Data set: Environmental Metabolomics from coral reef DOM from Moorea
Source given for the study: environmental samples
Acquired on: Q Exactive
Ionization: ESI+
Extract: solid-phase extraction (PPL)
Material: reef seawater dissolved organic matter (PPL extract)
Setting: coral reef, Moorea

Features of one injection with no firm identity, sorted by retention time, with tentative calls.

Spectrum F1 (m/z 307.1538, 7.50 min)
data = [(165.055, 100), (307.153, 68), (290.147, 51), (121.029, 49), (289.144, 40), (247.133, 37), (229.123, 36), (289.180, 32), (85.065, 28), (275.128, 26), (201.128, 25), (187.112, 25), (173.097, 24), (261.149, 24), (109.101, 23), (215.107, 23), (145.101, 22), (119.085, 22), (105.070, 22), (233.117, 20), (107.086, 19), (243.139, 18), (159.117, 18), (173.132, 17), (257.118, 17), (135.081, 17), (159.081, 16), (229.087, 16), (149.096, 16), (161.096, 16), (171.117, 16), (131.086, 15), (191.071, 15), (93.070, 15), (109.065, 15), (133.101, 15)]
By mass alone: 173.132 C13H17+, 171.117 C13H15+, 159.117 C12H15+, 149.096 C10H13O+, 145.101 C11H13+, 135.081 C9H11O+, 133.101 C10H13+, 131.086 C10H11+, 119.085 C9H11+, 109.101 C8H13+, 109.065 C7H9O+, 107.086 C8H11+, 105.070 C8H9+, 93.070 C7H9+, 85.065 C5H9O+.

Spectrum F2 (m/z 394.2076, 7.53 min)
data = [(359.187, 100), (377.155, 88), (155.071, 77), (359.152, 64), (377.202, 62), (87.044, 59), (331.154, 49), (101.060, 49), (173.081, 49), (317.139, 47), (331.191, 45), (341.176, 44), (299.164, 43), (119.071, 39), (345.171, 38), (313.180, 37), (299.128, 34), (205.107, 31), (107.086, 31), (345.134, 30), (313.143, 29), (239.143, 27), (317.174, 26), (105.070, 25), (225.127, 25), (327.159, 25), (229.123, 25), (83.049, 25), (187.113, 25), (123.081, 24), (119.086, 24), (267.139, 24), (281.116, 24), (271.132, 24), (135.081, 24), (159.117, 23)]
By mass alone: 173.081 C8H13O4+, 159.117 C12H15+, 155.071 C8H11O3+, 135.081 C9H11O+, 123.081 C8H11O+, 119.086 C9H11+, 119.071 C5H11O3+, 107.086 C8H11+, 105.070 C8H9+, 101.060 C5H9O2+, 87.044 C4H7O2+, 83.049 C5H7O+.

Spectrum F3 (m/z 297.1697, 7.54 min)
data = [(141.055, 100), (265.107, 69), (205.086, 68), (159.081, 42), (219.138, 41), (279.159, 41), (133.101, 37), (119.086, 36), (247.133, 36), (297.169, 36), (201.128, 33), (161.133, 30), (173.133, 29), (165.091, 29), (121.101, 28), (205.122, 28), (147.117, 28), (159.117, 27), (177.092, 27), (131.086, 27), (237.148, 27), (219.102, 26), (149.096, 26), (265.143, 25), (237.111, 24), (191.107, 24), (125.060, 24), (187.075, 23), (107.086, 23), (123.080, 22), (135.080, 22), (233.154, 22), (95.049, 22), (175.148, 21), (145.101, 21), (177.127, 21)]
By mass alone: 173.133 C13H17+, 161.133 C12H17+, 159.117 C12H15+, 149.096 C10H13O+, 147.117 C11H15+, 145.101 C11H13+, 141.055 C7H9O3+, 135.080 C9H11O+, 133.101 C10H13+, 131.086 C10H11+, 125.060 C7H9O2+, 123.080 C8H11O+, 121.101 C9H13+, 119.086 C9H11+, 107.086 C8H11+, 95.049 C6H7O+.

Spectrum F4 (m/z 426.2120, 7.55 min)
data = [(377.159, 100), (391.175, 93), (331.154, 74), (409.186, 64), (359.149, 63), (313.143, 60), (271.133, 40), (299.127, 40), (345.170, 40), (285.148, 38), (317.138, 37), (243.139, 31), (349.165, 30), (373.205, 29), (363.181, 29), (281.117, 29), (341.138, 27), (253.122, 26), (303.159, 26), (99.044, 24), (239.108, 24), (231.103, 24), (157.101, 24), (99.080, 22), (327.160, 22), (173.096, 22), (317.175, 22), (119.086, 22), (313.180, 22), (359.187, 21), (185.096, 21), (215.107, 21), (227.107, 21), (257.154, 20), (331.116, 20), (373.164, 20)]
By mass alone: 119.086 C9H11+, 99.080 C6H11O+, 99.044 C5H7O2+.

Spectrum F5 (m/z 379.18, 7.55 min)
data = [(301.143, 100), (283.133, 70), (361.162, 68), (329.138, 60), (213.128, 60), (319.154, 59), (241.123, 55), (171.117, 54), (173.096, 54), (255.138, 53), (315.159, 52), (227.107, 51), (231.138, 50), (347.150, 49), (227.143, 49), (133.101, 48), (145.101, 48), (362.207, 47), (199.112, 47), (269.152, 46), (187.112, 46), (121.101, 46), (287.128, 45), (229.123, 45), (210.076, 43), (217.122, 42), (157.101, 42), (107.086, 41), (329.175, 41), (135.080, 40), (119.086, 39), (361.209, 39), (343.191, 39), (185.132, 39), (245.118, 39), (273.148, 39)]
Reads as calcium adduct ion (CaC16H34NO4Cl+). Estimated probability 0.55.

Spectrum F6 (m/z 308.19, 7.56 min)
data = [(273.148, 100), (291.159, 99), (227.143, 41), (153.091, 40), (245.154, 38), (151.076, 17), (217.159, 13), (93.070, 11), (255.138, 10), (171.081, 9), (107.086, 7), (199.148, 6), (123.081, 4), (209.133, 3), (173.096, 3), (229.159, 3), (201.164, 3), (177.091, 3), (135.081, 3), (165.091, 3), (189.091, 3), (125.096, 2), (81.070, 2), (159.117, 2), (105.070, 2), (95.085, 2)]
By mass alone: 107.086 C8H11+, 93.070 C7H9+.

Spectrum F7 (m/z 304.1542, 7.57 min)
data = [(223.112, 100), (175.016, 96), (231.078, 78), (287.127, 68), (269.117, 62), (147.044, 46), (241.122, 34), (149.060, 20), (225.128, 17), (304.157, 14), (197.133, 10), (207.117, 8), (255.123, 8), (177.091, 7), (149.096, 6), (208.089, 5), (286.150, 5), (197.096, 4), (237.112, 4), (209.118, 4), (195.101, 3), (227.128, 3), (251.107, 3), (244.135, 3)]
By mass alone: 149.096 C10H13O+.

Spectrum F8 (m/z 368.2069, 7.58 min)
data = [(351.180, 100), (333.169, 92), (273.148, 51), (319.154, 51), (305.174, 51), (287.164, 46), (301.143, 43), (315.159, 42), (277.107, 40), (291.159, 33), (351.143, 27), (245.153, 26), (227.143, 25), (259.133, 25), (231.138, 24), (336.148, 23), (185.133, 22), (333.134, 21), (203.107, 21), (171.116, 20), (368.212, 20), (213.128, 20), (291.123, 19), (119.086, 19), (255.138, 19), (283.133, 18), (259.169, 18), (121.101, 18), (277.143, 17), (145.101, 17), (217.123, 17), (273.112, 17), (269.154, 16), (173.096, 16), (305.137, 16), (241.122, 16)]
By mass alone: 145.101 C11H13+, 121.101 C9H13+, 119.086 C9H11+.

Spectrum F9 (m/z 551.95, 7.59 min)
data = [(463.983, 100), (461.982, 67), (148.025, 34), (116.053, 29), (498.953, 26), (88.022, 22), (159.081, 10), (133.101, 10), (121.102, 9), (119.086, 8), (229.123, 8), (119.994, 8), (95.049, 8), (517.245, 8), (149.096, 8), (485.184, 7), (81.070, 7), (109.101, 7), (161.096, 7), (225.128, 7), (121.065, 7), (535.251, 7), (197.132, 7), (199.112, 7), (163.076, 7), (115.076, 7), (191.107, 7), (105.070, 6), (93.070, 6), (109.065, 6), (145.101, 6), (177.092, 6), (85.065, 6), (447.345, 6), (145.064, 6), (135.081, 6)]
By mass alone: 145.101 C11H13+, 145.064 C10H9O+, 135.081 C9H11O+, 133.101 C10H13+, 121.102 C9H13+, 121.065 C8H9O+, 119.086 C9H11+, 115.076 C6H11O2+, 109.101 C8H13+, 109.065 C7H9O+, 105.070 C8H9+, 95.049 C6H7O+, 93.070 C7H9+, 85.065 C5H9O+, 81.070 C6H9+.

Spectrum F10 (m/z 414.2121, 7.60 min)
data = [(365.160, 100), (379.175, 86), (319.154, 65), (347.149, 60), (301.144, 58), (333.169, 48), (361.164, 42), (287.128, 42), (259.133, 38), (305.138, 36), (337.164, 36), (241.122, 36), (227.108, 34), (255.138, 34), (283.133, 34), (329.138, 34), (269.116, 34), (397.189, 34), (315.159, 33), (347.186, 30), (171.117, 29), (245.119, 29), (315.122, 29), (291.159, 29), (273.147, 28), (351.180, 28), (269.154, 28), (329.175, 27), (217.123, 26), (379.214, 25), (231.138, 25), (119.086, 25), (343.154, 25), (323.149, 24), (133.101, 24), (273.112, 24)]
By mass alone: 171.117 C13H15+, 133.101 C10H13+, 119.086 C9H11+.

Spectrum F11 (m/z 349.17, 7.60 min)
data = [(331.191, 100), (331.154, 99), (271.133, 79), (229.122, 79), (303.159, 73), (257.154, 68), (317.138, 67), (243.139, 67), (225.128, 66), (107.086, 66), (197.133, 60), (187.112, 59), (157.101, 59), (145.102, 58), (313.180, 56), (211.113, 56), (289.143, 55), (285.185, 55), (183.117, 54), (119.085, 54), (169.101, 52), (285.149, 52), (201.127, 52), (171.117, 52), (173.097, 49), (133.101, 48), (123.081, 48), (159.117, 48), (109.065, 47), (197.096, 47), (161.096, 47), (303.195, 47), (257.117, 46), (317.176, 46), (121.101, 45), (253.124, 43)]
Reads as calcium adduct ion (CaC15H32NO3Cl+). Estimated probability 0.51.

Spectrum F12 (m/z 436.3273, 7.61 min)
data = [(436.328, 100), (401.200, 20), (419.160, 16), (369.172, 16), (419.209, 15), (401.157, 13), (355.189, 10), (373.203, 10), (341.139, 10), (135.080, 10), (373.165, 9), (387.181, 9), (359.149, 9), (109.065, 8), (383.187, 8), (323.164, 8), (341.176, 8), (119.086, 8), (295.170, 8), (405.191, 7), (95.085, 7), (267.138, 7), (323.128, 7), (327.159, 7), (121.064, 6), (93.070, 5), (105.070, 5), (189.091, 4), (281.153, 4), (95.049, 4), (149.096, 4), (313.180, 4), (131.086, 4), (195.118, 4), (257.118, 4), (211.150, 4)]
By mass alone: 149.096 C10H13O+, 135.080 C9H11O+, 131.086 C10H11+, 119.086 C9H11+, 109.065 C7H9O+, 105.070 C8H9+, 95.085 C7H11+, 95.049 C6H7O+, 93.070 C7H9+.

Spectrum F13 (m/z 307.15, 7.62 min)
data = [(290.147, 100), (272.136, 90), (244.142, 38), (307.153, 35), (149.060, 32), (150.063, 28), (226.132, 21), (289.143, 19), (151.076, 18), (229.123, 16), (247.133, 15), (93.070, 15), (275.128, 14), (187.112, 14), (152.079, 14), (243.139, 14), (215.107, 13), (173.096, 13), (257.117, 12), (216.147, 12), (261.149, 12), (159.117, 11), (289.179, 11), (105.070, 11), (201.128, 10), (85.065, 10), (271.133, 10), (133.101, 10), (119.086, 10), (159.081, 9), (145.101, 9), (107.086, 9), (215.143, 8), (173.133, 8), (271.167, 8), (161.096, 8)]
By mass alone: 173.133 C13H17+, 151.076 C9H11O2+, 145.101 C11H13+, 133.101 C10H13+, 119.086 C9H11+, 107.086 C8H11+, 105.070 C8H9+, 93.070 C7H9+, 85.065 C5H9O+.

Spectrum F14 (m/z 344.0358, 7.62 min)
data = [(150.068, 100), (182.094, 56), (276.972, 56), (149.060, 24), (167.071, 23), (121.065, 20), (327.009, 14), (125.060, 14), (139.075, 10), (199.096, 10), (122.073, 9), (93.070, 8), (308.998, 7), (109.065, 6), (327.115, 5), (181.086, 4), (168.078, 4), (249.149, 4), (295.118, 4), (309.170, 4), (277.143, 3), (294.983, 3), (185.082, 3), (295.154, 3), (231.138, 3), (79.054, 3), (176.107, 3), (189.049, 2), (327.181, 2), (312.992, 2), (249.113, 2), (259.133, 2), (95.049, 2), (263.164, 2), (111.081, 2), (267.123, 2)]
By mass alone: 125.060 C7H9O2+, 121.065 C8H9O+, 109.065 C7H9O+, 93.070 C7H9+.

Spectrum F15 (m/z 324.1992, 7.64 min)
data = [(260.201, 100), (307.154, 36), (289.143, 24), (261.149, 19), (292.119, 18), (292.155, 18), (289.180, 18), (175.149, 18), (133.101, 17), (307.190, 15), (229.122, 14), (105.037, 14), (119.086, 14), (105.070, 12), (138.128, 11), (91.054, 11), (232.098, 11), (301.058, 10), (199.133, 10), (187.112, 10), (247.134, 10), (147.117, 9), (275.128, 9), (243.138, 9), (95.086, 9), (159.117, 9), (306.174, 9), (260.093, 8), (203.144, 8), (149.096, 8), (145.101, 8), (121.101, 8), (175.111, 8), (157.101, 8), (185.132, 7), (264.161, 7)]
By mass alone: 159.117 C12H15+, 149.096 C10H13O+, 147.117 C11H15+, 145.101 C11H13+, 138.128 C9H16N+, 133.101 C10H13+, 121.101 C9H13+, 119.086 C9H11+, 105.070 C8H9+, 95.086 C7H11+, 91.054 C7H7+.
